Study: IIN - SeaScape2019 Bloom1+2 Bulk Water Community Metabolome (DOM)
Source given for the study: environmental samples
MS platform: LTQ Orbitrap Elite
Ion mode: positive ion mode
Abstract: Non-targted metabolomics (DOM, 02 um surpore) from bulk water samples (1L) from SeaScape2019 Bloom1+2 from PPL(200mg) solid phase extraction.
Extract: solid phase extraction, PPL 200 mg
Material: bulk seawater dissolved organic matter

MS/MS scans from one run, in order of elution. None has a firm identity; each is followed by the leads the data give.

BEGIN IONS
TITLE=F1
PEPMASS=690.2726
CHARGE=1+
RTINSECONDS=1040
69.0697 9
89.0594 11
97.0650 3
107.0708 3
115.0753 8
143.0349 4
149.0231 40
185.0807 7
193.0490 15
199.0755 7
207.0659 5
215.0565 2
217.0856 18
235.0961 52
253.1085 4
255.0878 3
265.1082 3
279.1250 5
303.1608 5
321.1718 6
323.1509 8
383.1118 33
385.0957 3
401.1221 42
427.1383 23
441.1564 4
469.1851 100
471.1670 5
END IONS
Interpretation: Ion C34H44NO14+, likely [M+NH4]+ of C34H40O14; structure open. Another ion of the same compound would help confirm this.
Peaks:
  69.0697 C5H9+
  89.0594 C4H9O2+
  115.0753 C6H11O2+
  149.0231 C8H5O3+
  185.0807 C9H13O4+
  193.0490 C10H9O4+
  199.0755 C13H11O2+
  217.0856 C13H13O3+
  235.0961 C13H15O4+
  383.1118 C21H19O7+
  401.1221 C21H21O8+
  427.1383 C23H23O8+
  469.1851 C26H29O8+

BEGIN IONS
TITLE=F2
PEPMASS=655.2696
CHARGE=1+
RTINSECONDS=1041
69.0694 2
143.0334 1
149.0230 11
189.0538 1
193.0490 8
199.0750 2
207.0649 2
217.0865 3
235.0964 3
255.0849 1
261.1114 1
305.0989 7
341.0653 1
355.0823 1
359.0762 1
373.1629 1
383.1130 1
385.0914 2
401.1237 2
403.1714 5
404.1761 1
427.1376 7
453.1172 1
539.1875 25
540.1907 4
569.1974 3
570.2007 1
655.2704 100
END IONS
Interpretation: Best ion formula, uncertain: C33H44NaO12+.
Peaks:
  69.0694 C5H9+
  149.0230 C8H5O3+
  189.0538 C11H9O3+
  193.0490 C10H9O4+
  199.0750 C13H11O2+
  207.0649 C11H11O4+
  235.0964 C13H15O4+
  261.1114 C15H17O4+
  305.0989 C14H18NaO6+
  341.0653 C18H13O7+
  359.0762 C18H15O8+
  385.0914 C20H17O8+
  403.1714 C20H28NaO7+
  427.1376 C23H23O8+
  539.1875 C27H32NaO10+
  569.1974 C28H34NaO11+ (C5H10O lost)
  655.2704 precursor

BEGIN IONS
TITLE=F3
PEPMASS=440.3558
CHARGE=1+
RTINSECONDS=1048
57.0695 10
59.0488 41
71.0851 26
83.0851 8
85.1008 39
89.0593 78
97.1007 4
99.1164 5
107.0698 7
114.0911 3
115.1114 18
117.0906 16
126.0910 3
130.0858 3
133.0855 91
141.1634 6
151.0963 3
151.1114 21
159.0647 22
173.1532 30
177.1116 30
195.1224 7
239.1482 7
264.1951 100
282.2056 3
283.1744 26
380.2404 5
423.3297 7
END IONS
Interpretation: Ion C22H50NO7+, likely [M+NH4]+ of C22H46O7; structure open.
Peaks:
  57.0695 C4H9+
  59.0488 C3H7O+
  71.0851 C5H11+
  83.0851 C6H11+
  85.1008 C6H13+
  89.0593 C4H9O2+
  97.1007 C7H13+
  99.1164 C7H15+
  107.0698 C4H11O3+
  115.1114 C7H15O+
  117.0906 C6H13O2+
  133.0855 C6H13O3+
  141.1634 C10H21+
  151.1114 C10H15O+
  159.0647 C7H11O4+
  173.1532 C10H21O2+
  177.1116 C8H17O4+
  195.1224 C8H19O5+
  239.1482 C10H23O6+
  283.1744 C12H27O7+
  423.3297 C22H47O7+ (NH3 lost)
Possible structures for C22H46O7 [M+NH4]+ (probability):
  CCCCCCCCCCOCCOCCOCCOCCOCCOCCO: 0.44
  CC(C)CCCCCCCOCCOCCOCCOCCOCCOCCO: 0.07
  not listed: 0.49

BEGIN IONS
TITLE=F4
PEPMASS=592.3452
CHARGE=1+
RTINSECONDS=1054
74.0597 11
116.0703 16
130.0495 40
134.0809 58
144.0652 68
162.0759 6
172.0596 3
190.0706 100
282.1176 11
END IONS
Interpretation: Tentative formulas, best first: C32H50NO9+ 0.85. Under C32H50NO9+: assigned ions: 282.1176 C10H20NO8+, 190.0706 C7H12NO5+, 162.0759 C6H12NO4+.

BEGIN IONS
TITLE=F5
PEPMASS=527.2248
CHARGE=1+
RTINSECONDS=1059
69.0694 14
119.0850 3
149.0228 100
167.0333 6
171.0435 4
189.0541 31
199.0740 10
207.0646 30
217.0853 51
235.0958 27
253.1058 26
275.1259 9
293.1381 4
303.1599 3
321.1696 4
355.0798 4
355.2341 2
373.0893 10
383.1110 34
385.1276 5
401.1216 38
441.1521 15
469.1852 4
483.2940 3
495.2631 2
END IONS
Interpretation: Best ion formula, uncertain: C29H35O9+.
Peaks:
  69.0694 C5H9+
  149.0228 C8H5O3+
  167.0333 C8H7O4+
  171.0435 C11H7O2+
  189.0541 C11H9O3+
  199.0740 C13H11O2+
  207.0646 C11H11O4+
  217.0853 C13H13O3+
  235.0958 C13H15O4+
  253.1058 C13H17O5+
  321.1696 C18H25O5+
  355.0798 C19H15O7+
  383.1110 C21H19O7+
  385.1276 C21H21O7+
  401.1216 C21H21O8+
  441.1521 C24H25O8+ (C5H10O lost)
  469.1852 C26H29O8+ (C3H6O lost)

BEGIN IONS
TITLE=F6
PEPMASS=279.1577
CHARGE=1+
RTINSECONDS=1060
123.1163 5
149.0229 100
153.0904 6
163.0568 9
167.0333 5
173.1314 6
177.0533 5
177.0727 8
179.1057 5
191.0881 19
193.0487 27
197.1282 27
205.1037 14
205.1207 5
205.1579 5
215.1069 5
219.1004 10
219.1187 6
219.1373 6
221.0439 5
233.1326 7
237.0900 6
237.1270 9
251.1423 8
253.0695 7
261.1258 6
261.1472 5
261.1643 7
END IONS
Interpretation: Ion C16H23O4+, likely [M+H]+ of C16H22O4; structure open. Likely class: Benzene and substituted derivatives.
Peaks:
  123.1163 C9H15+
  149.0229 C8H5O3+
  153.0904 C9H13O2+
  167.0333 C8H7O4+
  173.1314 C13H17+
  177.0533 C10H9O3+
  179.1057 C11H15O2+
  193.0487 C10H9O4+ (C6H14 lost)
  205.1579 C14H21O+ (C2H2O3 lost)
  215.1069 C14H15O2+ (C2H8O2 lost)
  219.1004 C13H15O3+ (C3H8O lost)
  219.1373 C14H19O2+ (C2H4O2 lost)
  261.1472 C16H21O3+ (H2O lost)
Possible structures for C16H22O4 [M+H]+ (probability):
  Octyl hydrogen phthalate, CCCCCCCCOC(=O)c1ccccc1C(=O)O: 0.08
  Diisobutyl phthalate, CC(C)COC(=O)c1ccccc1C(=O)OCC(C)C: 0.03
  MEHP, CCCCC(CC)COC(=O)c1ccccc1C(=O)O: 0.03
  not listed: 0.86

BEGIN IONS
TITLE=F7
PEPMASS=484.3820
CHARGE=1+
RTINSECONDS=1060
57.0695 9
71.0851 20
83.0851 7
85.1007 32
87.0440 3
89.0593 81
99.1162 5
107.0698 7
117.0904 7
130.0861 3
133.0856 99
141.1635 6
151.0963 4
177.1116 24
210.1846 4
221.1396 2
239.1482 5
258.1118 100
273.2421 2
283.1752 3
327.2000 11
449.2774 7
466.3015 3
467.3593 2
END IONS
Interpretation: Composition C24H54NO8+; not identified further. Likely class: Organooxygen compounds.
Peaks:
  57.0695 C4H9+
  71.0851 C5H11+
  83.0851 C6H11+
  85.1007 C6H13+
  89.0593 C4H9O2+
  99.1162 C7H15+
  107.0698 C4H11O3+
  117.0904 C6H13O2+
  133.0856 C6H13O3+
  141.1635 C10H21+
  177.1116 C8H17O4+
  239.1482 C10H23O6+
  327.2000 C14H31O8+

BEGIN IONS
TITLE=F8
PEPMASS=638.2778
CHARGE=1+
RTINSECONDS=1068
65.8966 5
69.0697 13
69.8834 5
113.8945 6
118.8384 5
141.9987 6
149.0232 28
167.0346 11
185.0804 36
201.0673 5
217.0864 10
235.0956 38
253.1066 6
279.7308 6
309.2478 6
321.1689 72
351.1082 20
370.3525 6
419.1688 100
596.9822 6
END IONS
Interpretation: Ion C31H44NO13+, likely [M+NH4]+ of C31H40O13; structure open. Likely class: Carboxylic acids and derivatives.
Peaks:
  69.0697 C5H9+
  149.0232 C8H5O3+
  185.0804 C9H13O4+
  235.0956 C13H15O4+
  253.1066 C13H17O5+
  321.1689 C18H25O5+
  419.1688 C22H27O8+

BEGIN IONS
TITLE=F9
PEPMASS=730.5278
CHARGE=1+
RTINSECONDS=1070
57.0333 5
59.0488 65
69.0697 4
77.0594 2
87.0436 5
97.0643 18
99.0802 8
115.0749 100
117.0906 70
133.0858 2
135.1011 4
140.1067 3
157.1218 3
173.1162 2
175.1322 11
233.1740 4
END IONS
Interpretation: Ion C36H76NO13+, likely [M+NH4]+ of C36H72O13; structure open.
Peaks:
  57.0333 C3H5O+
  59.0488 C3H7O+
  69.0697 C5H9+
  87.0436 C4H7O2+
  97.0643 C6H9O+
  99.0802 C6H11O+
  115.0749 C6H11O2+
  117.0906 C6H13O2+
  175.1322 C9H19O3+
  233.1740 C12H25O4+
Possible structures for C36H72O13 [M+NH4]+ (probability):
  CC(O)COC(C)COC(C)COC(C)COC(C)COC(C)COC(C)COC(C)COC(C)COC(C)COC(C)COCC1CO1 (in silico): 0.14
  not listed: 0.86

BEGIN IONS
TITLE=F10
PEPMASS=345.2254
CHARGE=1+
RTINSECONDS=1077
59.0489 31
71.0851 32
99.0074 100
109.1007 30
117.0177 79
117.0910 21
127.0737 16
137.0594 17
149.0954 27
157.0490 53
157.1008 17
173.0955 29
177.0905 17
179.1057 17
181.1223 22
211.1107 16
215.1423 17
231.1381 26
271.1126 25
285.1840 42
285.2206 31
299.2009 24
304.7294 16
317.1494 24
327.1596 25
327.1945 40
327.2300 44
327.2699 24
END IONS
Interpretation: Best ion formula, uncertain: C18H33O6+.
Peaks:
  59.0489 C3H7O+
  71.0851 C5H11+
  99.0074 C4H3O3+
  109.1007 C8H13+
  117.0177 C4H5O4+
  117.0910 C6H13O2+
  137.0594 C8H9O2+
  149.0954 C10H13O+
  157.0490 C7H9O4+
  157.1008 C12H13+
  173.0955 C12H13O+
  177.0905 C11H13O2+
  179.1057 C11H15O2+
  181.1223 C11H17O2+
  215.1423 C15H19O+
  231.1381 C15H19O2+

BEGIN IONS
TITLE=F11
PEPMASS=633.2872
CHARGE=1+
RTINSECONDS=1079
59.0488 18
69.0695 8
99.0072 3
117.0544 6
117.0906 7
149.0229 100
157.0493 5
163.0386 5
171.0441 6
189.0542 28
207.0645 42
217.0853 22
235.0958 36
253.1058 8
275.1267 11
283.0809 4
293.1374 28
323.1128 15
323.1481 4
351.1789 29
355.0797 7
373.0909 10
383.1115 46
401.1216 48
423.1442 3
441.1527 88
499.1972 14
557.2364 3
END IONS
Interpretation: Best ion formula, uncertain: C33H45O12+.
Peaks:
  59.0488 C3H7O+
  69.0695 C5H9+
  117.0544 C5H9O3+
  117.0906 C6H13O2+
  149.0229 C8H5O3+
  157.0493 C7H9O4+
  163.0386 C9H7O3+
  171.0441 C11H7O2+
  189.0542 C11H9O3+
  207.0645 C11H11O4+
  217.0853 C13H13O3+
  235.0958 C13H15O4+
  253.1058 C13H17O5+
  275.1267 C16H19O4+
  283.0809 C13H15O7+
  293.1374 C16H21O5+
  323.1128 C16H19O7+
  351.1789 C19H27O6+
  355.0797 C19H15O7+
  373.0909 C19H17O8+
  383.1115 C21H19O7+
  401.1216 C21H21O8+
  441.1527 C24H25O8+

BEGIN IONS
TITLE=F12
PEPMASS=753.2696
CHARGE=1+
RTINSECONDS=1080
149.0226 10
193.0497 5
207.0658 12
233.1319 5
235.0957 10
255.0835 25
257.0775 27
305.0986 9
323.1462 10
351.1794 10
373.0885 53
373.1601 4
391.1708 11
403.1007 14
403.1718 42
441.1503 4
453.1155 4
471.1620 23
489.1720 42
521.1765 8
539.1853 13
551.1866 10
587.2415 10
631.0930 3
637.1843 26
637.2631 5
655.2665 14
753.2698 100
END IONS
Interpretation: Ion C37H46NaO15+, likely [M+Na]+ of C37H46O15; structure open.
Peaks:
  149.0226 C8H5O3+
  193.0497 C10H9O4+
  233.1319 C18H17+
  235.0957 C13H15O4+
  255.0835 C10H16NaO6+
  257.0775 C13H14NaO4+
  305.0986 C14H18NaO6+
  323.1462 C15H24NaO6+
  351.1794 C19H27O6+
  373.0885 C17H18NaO8+
  373.1601 C19H26NaO6+
  391.1708 C19H28NaO7+
  403.1007 C20H19O9+
  403.1718 C20H28NaO7+
  441.1503 C22H26NaO8+
  489.1720 C23H30NaO10+
  521.1765 C27H30NaO9+
  539.1853 C27H32NaO10+
  551.1866 C28H32NaO10+
  637.2631 C35H41O11+
  753.2698 precursor

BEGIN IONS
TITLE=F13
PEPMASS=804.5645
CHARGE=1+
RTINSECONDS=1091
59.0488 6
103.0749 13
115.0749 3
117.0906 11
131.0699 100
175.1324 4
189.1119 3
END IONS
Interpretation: Ion C39H82NO15+, likely [M+NH4]+ of C39H78O15; structure open.
Peaks:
  59.0488 C3H7O+
  103.0749 C5H11O2+
  117.0906 C6H13O2+
  131.0699 C6H11O3+
Possible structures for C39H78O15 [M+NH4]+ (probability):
  CC(O)COC(C)COC(C)COC(C)COC(C)COC(C)COC(C)COC(C)COC(C)COC(C)COC(C)COC(C)COC(C)C(=O)O (in silico): 0.07
  CC(O)COC(C)COC(C)COC(C)COC(C)COC(C)COC(C)COC(C)COC(C)COC(C)COC(C)COC(C)COCCC(=O)O: 0.06
  not listed: 0.87

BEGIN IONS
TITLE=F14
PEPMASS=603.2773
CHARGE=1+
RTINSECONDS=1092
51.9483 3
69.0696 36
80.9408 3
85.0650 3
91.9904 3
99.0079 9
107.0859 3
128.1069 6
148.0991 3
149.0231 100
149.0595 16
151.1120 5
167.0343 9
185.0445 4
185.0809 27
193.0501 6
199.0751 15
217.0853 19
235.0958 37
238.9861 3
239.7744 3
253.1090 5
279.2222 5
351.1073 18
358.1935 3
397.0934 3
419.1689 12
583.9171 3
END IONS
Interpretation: Best ion formula, uncertain: C32H43O11+.
Peaks:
  69.0696 C5H9+
  99.0079 C4H3O3+
  149.0231 C8H5O3+
  149.0595 C9H9O2+
  151.1120 C10H15O+
  167.0343 C8H7O4+
  185.0809 C9H13O4+
  199.0751 C13H11O2+
  217.0853 C13H13O3+
  235.0958 C13H15O4+
  351.1073 C17H19O8+
  419.1689 C22H27O8+

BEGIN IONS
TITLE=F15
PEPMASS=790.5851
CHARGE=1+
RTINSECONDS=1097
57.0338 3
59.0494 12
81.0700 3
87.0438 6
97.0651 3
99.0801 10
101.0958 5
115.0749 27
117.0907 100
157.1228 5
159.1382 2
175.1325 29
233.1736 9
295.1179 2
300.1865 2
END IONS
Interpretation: [M+NH4]+ of C39H80O14, probably CC(O)COC(C)COC(C)COC(C)COC(C)COC(C)COC(C)COC(C)COC(C)COC(C)COC(C)COC(C)COC(C)CO.
Peaks:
  59.0494 C3H7O+
  87.0438 C4H7O2+
  99.0801 C6H11O+
  101.0958 C6H13O+
  115.0749 C6H11O2+
  117.0907 C6H13O2+
  157.1228 C9H17O2+
  175.1325 C9H19O3+
  233.1736 C12H25O4+
Possible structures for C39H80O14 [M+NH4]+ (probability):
  CC(O)COC(C)COC(C)COC(C)COC(C)COC(C)COC(C)COC(C)COC(C)COC(C)COC(C)COC(C)COC(C)CO: 0.75
  not listed: 0.25
